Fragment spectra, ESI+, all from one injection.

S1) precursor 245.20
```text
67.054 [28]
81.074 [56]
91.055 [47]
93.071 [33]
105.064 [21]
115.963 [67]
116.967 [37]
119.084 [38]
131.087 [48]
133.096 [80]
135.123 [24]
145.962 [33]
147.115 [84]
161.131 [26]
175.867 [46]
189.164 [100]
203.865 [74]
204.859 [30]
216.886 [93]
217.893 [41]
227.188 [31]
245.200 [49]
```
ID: Likely inorganic or metal-containing ion. A better scan would help confirm this. Confidence 0.78. RT 17.6 min.

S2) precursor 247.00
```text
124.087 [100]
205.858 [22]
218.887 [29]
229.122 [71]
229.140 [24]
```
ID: Likely inorganic or metal-containing ion. A better scan would help confirm this. Confidence 0.78. RT 17.6 min.

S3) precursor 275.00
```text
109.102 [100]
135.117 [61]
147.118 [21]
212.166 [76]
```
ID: Likely inorganic or metal-containing ion. A better scan would help confirm this. Confidence 0.78. RT 17.6 min.

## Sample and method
Organism or sample type: Mus musculus
Instrument: ABI Sciex 5600 TripleTOF
Study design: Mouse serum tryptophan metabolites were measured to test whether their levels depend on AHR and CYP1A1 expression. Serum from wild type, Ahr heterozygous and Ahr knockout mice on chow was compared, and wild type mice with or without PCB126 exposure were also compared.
Treatment: none (chow diet)
Genotype: Ahr heterozygous (Ahr+/-)
Material: serum
Sample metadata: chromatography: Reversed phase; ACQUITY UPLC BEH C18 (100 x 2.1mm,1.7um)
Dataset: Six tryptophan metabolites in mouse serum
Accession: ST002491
